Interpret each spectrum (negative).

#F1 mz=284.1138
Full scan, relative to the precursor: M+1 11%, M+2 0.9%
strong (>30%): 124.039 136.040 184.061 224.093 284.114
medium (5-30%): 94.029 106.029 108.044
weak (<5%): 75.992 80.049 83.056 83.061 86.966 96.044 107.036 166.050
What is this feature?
Best ion formula, uncertain: C13H18NO6-. It comes off at 428 s.
Assigned peaks: m/z 136.040 C7H6NO2- | m/z 184.061 C8H10NO4- | m/z 224.093 C11H14NO4- | m/z 284.114 C13H18NO6- precursor

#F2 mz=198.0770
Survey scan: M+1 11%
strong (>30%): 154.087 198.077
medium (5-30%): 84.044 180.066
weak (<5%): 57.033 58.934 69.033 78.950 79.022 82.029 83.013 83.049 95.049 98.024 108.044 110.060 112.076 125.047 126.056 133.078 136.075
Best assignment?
Best ion formula, uncertain: C9H12NO4-. It comes off at 272 s.
Assigned peaks: m/z 98.024 C4H4NO2- | m/z 126.056 C6H8NO2- | m/z 154.087 C8H12NO2- | m/z 180.066 C9H10NO3- | m/z 198.077 C9H12NO4- precursor

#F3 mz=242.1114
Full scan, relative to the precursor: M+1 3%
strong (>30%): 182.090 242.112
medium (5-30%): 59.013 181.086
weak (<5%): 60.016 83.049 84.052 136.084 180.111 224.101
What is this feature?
Best ion formula, uncertain: C12H17O5-. The selected precursor is its M+1 isotope peak. It comes off at 506 s.

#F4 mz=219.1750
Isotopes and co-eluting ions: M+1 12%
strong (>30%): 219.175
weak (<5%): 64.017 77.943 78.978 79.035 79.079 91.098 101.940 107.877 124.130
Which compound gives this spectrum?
Best ion formula, uncertain: C15H23O-. This scan alone may not settle the call. It comes off at 502 s.

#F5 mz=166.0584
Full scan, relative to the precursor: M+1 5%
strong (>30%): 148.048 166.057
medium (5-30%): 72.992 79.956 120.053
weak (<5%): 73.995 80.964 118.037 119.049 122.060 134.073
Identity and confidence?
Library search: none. No confident formula. Precursor loses H2O to 148.048, CH2O2 to 120.053. It comes off at 223 s.

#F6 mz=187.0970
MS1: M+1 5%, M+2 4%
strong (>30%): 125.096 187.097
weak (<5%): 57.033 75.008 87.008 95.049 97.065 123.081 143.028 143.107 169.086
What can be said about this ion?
Best ion formula, uncertain: C9H15O4-. This spectrum alone may not be enough to confirm it. It comes off at 510 s.
Assigned peaks: m/z 125.096 C8H13O- | m/z 187.097 C9H15O4- precursor
Chance of each structure for C9H16O4 [M-H]-: Azelaic acid, O=C(O)CCCCCCCC(=O)O: 0.21 | 3,4-dimethylheptanedioic acid, CC(CCC(=O)O)C(C)CC(=O)O: 0.07 | 4-methyloctanedioic acid, CC(CCCC(=O)O)CCC(=O)O: 0.03 | not listed: 0.69

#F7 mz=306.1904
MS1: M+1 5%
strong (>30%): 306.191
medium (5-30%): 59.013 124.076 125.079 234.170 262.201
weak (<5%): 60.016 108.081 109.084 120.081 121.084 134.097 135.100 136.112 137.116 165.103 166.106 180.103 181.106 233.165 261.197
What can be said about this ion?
Composition C17H25N2O3-; not identified further. The selected precursor is its M+1 isotope peak. It comes off at 204 s.

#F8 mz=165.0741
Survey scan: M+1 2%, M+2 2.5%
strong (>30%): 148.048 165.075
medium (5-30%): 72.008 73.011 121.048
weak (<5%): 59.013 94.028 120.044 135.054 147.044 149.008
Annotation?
Best ion formula, uncertain: C9H10NO2-. The selected precursor is its M+1 isotope peak. It comes off at 414 s.

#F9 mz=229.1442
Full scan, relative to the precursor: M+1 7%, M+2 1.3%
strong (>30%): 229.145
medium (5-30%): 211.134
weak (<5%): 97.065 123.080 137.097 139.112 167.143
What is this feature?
Tentatively Dodecanedioic acid, O=C(O)CCCCCCCCCCC(=O)O or a related isomer (C12H22O4, [M-H]-). Class: Fatty Acyls. It comes off at 271 s.
Assigned peaks: m/z 97.065 C6H9O- | m/z 137.097 C9H13O- | m/z 139.112 C9H15O- | m/z 167.143 C11H19O- | m/z 211.134 C12H19O3- | m/z 229.145 C12H21O4- precursor
Chance of each structure for C12H22O4 [M-H]-: Dodecanedioic acid, O=C(O)CCCCCCCCCCC(=O)O: 0.55 | not listed: 0.45

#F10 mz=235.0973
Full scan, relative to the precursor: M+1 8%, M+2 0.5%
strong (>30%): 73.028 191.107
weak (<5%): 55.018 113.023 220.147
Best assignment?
Composition C13H15O4-; not identified further. It comes off at 486 s.

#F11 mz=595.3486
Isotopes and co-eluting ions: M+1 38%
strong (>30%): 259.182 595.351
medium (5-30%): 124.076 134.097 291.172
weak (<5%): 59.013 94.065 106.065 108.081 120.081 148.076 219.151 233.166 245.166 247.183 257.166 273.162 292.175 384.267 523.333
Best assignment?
[M-H]- of C33H48N4O6, probably Stercobilinogen, CCC1C(=O)NC(Cc2[nH]c(Cc3[nH]c(CC4NC(=O)C(C)C4CC)c(C)c3CCC(=O)O)c(CCC(=O)O)c2C)C1C. Class: Tetrapyrroles and derivatives. It comes off at 212 s.
Assigned peaks: m/z 134.097 C9H12N- | m/z 257.166 C16H21N2O- | m/z 259.182 C16H23N2O- | m/z 291.172 C16H23N2O3- | m/z 595.351 C33H47N4O6- precursor
Chance of each structure for C33H48N4O6 [M-H]-: Stercobilinogen, CCC1C(=O)NC(Cc2[nH]c(Cc3[nH]c(CC4NC(=O)C(C)C4CC)c(C)c3CCC(=O)O)c(CCC(=O)O)c2C)C1C: 0.73 | not listed: 0.27

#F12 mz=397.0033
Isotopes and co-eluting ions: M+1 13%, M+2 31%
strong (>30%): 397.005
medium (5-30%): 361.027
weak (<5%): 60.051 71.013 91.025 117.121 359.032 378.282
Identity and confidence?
Best ion formula, uncertain: C12H18Cl3O8-. The selected precursor is its M+2 isotope peak. It comes off at 274 s.

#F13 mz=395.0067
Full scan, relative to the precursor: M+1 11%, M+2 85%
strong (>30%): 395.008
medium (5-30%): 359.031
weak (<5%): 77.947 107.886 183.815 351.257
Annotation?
Tentatively Sucralose, OCC1OC(OC2(CCl)OC(CCl)C(O)C2O)C(O)C(O)C1Cl or a related isomer (C12H19Cl3O8, [M-H]-). This scan alone may not settle the call. It comes off at 238 s.
Assigned peaks: m/z 359.031 C12H17Cl2O8- | m/z 395.008 C12H18Cl3O8- precursor
Chance of each structure for C12H19Cl3O8 [M-H]-: Sucralose, OCC1OC(OC2(CCl)OC(CCl)C(O)C2O)C(O)C(O)C1Cl: 0.58 | OCC1OC(OC2(CCl)OC(CO)C(Cl)C2O)C(O)C(O)C1Cl: 0.04 | OCC1OC(OC2(CCl)OC(CCl)C(Cl)C2O)C(O)C(O)C1O: 0.04 | not listed: 0.34

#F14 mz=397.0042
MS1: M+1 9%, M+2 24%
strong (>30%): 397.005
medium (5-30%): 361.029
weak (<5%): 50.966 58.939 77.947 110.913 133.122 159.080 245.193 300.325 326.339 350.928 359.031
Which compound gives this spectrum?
Best ion formula, uncertain: C12H18Cl3O8-. The selected precursor is its M+2 isotope peak. It comes off at 239 s.

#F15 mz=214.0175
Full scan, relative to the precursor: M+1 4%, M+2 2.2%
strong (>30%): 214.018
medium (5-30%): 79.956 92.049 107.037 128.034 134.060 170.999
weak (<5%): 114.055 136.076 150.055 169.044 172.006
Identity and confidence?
Composition C8H8NO4S-; not identified further. It comes off at 353 s.

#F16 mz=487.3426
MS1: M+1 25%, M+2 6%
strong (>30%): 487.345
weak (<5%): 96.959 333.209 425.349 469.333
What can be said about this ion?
Likely formula C30H48O5 ([M-H]-, ion C30H47O5-). Class: Prenol lipids. It comes off at 210 s.
Assigned peaks: m/z 333.209 C20H29O4- | m/z 469.333 C30H45O4- | m/z 487.345 C30H47O5- precursor
Chance of each structure for C30H48O5 [M-H]-: CC12CCC3C(C)(CCC(O)C3(C)C(=O)O)C1CCC1C(C2)C(=O)CC2C(C)(C)C(O)CCC12C: 0.24 | CC12CCC3C(C)(CCC(O)C3(C)C(=O)O)C1CCC1C(=CCC3C(C)(C)C(O)C(O)CC13C)C2: 0.09 | CC1CCC2(C(=O)O)CCC3(C)C(=CCC4C5(C)CCC(O)(O)C(C)(C)C5CCC43C)C2C1(C)O: 0.06 | not listed: 0.61

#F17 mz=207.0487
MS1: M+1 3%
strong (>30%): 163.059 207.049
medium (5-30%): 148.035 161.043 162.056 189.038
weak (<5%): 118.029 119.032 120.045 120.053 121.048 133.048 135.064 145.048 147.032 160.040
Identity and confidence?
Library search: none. Formula candidates: C11H11O2S- 0.65. If C11H11O2S-: fragment formulas: 189.038 C11H9OS-, 163.059 C10H11S-, 161.043 C10H9S-. Precursor loses CO2 to 163.059, CH2O2 to 161.043. It comes off at 464 s.

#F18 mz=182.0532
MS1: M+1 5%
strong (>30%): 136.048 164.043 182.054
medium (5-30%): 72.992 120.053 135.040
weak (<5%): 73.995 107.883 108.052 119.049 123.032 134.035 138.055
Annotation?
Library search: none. No confident formula. Precursor loses H2O to 164.043, CH2O2 to 136.048. It comes off at 393 s.

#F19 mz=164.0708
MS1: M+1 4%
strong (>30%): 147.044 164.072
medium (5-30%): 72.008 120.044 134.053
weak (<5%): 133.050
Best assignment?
[M-H]- of C9H11NO2, probably Phenylalanine, NC(Cc1ccccc1)C(=O)O. Class: Carboxylic acids and derivatives. This scan alone may not settle the call. It comes off at 406 s.
Assigned peaks: m/z 147.044 C9H7O2- | m/z 164.072 C9H10NO2- precursor
Chance of each structure for C9H11NO2 [M-H]-: Phenylalanine, NC(Cc1ccccc1)C(=O)O: 0.90 | not listed: 0.10

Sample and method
Source: Homo sapiens
Mass spectrometer: Thermo Q Exactive HF hybrid Orbitrap
Clinical group: peanut allergic
Material: feces
Sample metadata: chromatography: HILIC; SeQuant ZIC-pHILIC (150 x 2.1 mm,5um); allergic infant: Allergic 8 yrs
Data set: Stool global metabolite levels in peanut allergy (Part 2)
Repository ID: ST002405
